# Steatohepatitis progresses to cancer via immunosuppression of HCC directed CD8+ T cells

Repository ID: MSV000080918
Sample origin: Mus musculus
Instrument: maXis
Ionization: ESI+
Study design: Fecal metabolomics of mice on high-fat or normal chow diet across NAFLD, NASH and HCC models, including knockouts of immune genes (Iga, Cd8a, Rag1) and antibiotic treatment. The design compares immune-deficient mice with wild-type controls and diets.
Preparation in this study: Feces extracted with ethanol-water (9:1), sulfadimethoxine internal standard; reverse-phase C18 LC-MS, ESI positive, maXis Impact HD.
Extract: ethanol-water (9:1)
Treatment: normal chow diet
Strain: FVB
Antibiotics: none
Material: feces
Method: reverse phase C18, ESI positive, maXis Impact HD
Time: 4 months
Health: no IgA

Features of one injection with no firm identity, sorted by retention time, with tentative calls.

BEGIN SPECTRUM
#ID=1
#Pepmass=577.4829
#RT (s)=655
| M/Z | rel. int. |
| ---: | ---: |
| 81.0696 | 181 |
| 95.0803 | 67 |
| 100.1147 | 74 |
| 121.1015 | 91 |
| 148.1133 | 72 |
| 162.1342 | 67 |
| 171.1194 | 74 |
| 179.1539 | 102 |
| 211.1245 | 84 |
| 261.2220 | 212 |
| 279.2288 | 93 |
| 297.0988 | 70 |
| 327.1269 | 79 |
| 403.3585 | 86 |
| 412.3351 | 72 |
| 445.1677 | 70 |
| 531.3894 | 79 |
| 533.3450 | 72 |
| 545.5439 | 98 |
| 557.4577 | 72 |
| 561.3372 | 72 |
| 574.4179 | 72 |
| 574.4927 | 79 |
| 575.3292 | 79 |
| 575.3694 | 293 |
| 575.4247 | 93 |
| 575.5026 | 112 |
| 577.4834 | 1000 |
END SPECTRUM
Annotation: Best ion formula, uncertain: C36H65O5+.

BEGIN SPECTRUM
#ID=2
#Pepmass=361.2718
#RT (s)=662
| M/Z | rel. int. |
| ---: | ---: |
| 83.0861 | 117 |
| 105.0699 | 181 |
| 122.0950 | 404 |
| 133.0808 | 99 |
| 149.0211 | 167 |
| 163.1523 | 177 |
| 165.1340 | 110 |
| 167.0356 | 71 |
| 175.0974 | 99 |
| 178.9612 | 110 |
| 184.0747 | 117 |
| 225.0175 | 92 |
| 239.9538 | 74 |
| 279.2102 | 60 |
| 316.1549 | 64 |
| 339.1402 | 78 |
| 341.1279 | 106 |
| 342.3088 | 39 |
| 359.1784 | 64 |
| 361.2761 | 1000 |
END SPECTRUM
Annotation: Fragments with one fitting formula: 105.0699 C8H9+, 83.0861 C6H11+. Formula: undetermined. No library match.

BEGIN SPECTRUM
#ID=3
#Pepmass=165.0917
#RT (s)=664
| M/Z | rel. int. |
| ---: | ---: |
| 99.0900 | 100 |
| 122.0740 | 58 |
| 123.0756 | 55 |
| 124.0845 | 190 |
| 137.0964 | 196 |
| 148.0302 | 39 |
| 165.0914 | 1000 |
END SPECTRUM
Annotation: Ion formula C10H13O2+; adduct and structure open. This scan alone may not settle the call.

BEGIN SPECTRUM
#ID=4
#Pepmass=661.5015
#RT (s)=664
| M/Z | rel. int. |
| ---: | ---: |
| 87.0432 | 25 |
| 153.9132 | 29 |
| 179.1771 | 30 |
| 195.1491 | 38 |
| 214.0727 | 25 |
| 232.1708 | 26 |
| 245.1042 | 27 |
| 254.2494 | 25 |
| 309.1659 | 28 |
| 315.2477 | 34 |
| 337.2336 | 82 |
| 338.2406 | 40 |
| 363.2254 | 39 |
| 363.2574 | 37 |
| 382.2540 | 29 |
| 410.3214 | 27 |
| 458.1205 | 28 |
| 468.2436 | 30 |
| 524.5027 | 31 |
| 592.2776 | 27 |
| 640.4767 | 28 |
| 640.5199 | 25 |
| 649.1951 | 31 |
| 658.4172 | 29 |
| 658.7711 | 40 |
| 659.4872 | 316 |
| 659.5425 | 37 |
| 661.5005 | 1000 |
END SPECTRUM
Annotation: Fragments with one fitting formula: 87.0432 C4H7O2+. Formula: undetermined. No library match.

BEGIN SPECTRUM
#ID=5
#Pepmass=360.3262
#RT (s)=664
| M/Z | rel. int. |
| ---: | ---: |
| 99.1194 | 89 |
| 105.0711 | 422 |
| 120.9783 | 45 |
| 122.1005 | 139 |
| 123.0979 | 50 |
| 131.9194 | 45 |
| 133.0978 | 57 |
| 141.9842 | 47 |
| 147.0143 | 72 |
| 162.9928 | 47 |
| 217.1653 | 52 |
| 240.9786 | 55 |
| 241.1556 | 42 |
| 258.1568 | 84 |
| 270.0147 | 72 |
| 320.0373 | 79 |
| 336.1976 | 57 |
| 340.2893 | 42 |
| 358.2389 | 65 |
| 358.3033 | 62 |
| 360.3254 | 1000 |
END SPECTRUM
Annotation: Best ion formula, uncertain: C24H42NO+.

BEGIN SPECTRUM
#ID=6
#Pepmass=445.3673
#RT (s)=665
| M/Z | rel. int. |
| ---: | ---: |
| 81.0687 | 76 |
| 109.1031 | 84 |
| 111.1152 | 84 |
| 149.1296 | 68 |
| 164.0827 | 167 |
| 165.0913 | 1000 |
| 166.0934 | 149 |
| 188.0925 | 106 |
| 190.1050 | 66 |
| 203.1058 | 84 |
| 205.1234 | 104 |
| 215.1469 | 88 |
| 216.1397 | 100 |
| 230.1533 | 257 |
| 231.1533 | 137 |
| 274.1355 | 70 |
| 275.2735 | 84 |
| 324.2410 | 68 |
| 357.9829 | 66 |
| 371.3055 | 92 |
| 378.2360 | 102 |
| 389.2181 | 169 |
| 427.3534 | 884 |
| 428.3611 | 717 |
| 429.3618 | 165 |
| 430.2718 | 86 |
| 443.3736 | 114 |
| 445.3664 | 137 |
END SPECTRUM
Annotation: Best ion formula, uncertain: C29H49O3+.

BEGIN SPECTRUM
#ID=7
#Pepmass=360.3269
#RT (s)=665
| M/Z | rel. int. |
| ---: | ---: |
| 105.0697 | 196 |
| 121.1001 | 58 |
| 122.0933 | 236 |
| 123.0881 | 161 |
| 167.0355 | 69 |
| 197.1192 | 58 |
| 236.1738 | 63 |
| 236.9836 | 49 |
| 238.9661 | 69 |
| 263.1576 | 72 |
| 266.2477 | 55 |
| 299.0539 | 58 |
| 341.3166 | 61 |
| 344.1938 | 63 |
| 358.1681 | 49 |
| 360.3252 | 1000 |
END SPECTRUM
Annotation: Best ion formula, uncertain: C24H42NO+.

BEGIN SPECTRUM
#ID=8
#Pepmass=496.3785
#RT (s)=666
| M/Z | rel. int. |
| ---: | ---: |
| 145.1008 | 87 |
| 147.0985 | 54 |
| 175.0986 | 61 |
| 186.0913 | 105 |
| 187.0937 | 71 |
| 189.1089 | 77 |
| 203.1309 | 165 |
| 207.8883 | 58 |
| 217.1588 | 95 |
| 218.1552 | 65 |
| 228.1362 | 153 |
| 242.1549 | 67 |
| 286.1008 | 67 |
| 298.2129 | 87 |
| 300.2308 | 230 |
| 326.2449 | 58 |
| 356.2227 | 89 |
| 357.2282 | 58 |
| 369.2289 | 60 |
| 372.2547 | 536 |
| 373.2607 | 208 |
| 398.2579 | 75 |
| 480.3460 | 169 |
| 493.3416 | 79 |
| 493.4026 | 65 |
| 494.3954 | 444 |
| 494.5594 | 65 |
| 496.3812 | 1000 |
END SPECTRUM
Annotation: Fragments with one fitting formula: 145.1008 C11H13+. Formula: undetermined. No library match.

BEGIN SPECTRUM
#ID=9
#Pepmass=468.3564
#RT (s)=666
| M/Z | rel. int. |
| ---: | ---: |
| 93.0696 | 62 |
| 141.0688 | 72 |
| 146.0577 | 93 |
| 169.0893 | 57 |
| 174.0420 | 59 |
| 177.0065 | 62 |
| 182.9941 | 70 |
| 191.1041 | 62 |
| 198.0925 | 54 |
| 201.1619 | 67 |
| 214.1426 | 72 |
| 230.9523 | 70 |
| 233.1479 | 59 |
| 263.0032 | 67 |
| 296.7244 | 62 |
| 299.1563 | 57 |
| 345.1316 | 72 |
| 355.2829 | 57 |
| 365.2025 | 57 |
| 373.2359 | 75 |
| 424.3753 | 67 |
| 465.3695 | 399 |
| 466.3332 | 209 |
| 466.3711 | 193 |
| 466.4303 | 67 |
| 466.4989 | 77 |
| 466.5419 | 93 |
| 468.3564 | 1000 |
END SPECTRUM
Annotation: Fragments with one fitting formula: 141.0688 C11H9+, 93.0696 C7H9+. Formula: undetermined. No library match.

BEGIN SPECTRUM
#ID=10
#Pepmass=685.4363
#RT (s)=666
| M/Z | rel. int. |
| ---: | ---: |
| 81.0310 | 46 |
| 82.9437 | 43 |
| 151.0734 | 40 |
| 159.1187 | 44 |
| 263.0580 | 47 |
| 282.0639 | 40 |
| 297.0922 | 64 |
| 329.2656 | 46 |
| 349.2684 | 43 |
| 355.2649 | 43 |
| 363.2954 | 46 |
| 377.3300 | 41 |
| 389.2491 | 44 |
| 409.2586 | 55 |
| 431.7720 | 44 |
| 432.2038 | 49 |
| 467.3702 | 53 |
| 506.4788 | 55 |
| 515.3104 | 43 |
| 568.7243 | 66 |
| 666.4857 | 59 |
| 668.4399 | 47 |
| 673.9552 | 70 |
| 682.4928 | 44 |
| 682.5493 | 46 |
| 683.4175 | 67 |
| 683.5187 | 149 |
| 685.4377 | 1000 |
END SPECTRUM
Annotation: Ion formula C42H63NaO4P+; adduct and structure open. Another ion of the same compound would help confirm this.

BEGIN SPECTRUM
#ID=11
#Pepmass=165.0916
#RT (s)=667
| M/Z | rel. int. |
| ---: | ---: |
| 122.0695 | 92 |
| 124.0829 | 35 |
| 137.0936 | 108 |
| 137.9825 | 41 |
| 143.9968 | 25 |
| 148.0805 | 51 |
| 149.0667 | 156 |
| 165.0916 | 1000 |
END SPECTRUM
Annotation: Ion formula C10H13O2+; adduct and structure open. This scan alone may not settle the call.

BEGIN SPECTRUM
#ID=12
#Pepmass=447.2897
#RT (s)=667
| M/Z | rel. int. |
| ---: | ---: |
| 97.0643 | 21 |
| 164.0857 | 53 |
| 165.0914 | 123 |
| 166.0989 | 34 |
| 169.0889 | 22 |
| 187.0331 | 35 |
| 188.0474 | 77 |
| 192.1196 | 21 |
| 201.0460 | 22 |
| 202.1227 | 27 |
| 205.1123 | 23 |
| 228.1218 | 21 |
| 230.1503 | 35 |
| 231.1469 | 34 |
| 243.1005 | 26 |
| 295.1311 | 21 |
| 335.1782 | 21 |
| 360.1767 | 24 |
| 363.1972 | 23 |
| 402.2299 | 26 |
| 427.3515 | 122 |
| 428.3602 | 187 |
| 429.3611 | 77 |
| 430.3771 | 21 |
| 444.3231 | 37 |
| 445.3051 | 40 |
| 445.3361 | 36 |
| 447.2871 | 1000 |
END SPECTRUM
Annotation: Neutral losses: C2H7N to 402.2299. Fragments with one fitting formula: 165.0914 C10H13O2+. Formula: undetermined. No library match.

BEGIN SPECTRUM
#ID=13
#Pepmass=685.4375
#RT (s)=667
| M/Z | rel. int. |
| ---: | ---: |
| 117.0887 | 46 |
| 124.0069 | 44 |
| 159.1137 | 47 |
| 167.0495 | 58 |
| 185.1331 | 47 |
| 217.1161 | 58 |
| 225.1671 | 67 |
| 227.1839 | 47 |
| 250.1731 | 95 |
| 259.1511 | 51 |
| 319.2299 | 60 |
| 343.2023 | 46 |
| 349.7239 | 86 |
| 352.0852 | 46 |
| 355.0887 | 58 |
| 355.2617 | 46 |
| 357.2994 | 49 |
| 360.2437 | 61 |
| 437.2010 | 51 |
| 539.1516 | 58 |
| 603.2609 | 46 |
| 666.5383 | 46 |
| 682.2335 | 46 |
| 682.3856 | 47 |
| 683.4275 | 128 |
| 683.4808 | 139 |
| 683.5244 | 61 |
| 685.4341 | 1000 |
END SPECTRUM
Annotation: Ion formula C42H63NaO4P+; adduct and structure open. Another ion of the same compound would help confirm this.

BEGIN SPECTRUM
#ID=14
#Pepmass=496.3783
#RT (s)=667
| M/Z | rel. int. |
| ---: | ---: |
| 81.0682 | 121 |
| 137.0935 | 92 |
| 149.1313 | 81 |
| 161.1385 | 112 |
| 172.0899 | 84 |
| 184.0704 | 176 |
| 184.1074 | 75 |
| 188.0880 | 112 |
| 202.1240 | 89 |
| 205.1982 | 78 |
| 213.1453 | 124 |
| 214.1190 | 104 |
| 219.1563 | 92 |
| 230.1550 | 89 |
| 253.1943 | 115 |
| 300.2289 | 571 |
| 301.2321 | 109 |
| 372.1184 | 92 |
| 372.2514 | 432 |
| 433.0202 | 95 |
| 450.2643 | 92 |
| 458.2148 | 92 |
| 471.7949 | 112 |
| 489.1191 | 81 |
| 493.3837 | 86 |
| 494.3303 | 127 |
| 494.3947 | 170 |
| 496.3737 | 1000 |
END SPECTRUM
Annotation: Fragments with one fitting formula: 161.1385 C6H17N4O+, 149.1313 C11H17+. Formula: undetermined. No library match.

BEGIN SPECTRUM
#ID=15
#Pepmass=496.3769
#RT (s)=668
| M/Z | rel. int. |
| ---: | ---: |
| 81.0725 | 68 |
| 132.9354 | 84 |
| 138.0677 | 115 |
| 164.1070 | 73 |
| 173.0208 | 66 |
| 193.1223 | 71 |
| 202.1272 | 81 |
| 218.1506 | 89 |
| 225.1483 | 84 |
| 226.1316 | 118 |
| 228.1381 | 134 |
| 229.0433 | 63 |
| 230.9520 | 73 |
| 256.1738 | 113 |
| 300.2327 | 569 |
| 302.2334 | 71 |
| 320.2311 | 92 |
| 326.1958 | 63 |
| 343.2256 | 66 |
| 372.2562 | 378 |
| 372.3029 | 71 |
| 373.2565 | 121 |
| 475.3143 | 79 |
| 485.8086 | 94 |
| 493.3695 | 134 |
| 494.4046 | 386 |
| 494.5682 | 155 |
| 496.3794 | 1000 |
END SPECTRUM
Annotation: Best ion formula, uncertain: C32H50NO3+. This scan alone may not settle the call.

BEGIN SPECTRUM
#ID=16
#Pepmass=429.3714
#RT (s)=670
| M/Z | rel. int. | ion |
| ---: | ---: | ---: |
| 137.0970 | 60 |  |
| 149.0923 | 23 |  |
| 165.0913 | 1000 | C10H13O2+ |
| 166.0964 | 83 |  |
| 179.1052 | 34 |  |
| 409.3443 | 46 |  |
| 411.3676 | 30 |  |
| 427.3074 | 21 |  |
| 427.3568 | 224 |  |
| 429.3715 | 92 | C29H49O2+ precursor |
END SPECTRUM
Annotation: Ion formula C29H49O2+; adduct and structure open. This scan alone may not settle the call.

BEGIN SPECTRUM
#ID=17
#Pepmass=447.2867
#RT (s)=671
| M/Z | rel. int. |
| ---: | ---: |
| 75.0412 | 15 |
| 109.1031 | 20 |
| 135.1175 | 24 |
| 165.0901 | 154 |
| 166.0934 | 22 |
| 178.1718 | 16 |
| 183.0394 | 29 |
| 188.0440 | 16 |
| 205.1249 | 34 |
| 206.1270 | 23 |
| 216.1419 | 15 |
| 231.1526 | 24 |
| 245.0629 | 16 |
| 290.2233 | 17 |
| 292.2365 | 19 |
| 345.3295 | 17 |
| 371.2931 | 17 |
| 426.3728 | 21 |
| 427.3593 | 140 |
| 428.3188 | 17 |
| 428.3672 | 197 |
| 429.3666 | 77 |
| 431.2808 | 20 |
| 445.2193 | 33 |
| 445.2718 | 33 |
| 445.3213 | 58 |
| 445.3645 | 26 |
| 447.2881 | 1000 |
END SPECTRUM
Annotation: Best ion formula, uncertain: C28H40NaO3+. Another ion of the same compound would help confirm this.

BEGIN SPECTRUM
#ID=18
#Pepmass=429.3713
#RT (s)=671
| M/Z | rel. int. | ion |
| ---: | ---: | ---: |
| 81.0696 | 26 |  |
| 97.1003 | 21 |  |
| 123.1161 | 21 |  |
| 133.1051 | 22 |  |
| 149.0967 | 25 |  |
| 161.1299 | 27 |  |
| 165.0913 | 1000 | C10H13O2+ |
| 166.0959 | 64 |  |
| 179.1098 | 23 |  |
| 186.1294 | 24 |  |
| 205.1220 | 73 | C13H17O2+ |
| 409.3479 | 21 |  |
| 427.3558 | 220 |  |
| 429.3735 | 102 | C29H49O2+ precursor |
END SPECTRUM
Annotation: C29H49O2+; most likely C29H48O2 as [M+H]+. No structure assigned. Class: Prenol lipids.
Structure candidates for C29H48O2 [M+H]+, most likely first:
- Cc1c(C)c2c(c(C)c1O)CCC(C)(C=CCC(C)CCCC(C)CCCC(C)C)O2 0.19
- Cc1c(C)c2c(c(C)c1O)CCC(C)(CCCC(C)CCCC(C)CCC1CC1C)O2 0.05
- C=C(C)C(CCC(C)CCCC(C)C)CCC1(C)CCc2c(C)c(O)c(C)c(C)c2O1 0.04
- CCCCCCCCCCCCCC=CCC1(C)CCc2c(C)c(O)c(C)c(C)c2O1 0.03
- something else 0.69

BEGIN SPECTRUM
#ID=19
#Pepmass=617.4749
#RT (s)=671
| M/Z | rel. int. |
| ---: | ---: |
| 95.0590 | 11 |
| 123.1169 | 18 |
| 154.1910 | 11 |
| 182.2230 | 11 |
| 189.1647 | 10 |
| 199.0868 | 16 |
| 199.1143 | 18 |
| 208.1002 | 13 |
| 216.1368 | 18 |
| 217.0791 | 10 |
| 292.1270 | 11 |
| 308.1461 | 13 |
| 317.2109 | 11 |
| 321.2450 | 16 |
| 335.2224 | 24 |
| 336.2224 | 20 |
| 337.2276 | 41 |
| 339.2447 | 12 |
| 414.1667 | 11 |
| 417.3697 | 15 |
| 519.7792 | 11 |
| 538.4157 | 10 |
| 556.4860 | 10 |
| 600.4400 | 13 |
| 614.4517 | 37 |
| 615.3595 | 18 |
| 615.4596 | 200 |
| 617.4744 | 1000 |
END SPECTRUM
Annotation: Best ion formula, uncertain: C36H66NaO6+. This scan alone may not settle the call.
